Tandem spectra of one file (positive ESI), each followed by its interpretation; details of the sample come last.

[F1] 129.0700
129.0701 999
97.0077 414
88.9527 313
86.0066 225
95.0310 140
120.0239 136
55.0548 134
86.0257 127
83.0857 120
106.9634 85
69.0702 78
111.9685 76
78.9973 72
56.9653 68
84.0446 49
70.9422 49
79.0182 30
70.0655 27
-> Tentative composition C10H9+. Much of the strong signal is not assigned to this ion. RT = 1.8 min

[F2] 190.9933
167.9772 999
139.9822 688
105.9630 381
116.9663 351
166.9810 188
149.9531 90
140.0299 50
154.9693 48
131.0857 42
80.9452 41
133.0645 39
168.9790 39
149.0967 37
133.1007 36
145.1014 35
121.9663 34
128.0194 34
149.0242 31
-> Reads as inorganic or metal-containing ion. (p = 0.80). RT = 1.8 min

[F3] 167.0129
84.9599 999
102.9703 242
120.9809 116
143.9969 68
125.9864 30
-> Reads as inorganic or metal-containing ion. (p = 0.80). RT = 1.8 min

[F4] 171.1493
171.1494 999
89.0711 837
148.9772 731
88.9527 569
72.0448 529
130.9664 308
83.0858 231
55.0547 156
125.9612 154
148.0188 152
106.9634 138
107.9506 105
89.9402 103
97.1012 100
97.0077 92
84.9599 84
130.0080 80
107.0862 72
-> Ion formula C9H19N2O+; adduct and structure open. RT = 1.8 min

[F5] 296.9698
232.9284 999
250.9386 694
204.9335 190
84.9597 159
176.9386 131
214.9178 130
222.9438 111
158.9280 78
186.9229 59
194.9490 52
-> Reads as inorganic or metal-containing ion. (p = 0.80). RT = 1.8 min

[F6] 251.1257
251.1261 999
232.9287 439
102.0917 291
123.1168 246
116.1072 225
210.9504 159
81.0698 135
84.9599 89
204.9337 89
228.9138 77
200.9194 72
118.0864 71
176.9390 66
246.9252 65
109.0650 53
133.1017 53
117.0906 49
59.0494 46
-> Tentative composition C12H20NaO4+. Another ion of the same compound would help confirm this. RT = 1.8 min

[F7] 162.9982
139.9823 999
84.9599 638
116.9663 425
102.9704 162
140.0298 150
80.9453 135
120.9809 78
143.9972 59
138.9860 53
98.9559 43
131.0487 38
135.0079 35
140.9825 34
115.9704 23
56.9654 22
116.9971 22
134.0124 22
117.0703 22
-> Reads as inorganic or metal-containing ion. This scan alone may not settle the call. (p = 0.78). RT = 1.8 min

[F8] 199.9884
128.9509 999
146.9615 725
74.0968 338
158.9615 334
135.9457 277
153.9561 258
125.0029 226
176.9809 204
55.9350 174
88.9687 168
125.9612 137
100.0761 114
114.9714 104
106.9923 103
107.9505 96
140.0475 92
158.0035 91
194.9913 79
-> Reads as inorganic or metal-containing ion. (p = 0.80). RT = 1.9 min

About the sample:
Acquired on: Q Exactive
Run type: blank
Method: C18 positive ESI, Q Exactive
Data set: Amerindians UrbanizationGradient
Keywords: feces, urine, skin, urban
MassIVE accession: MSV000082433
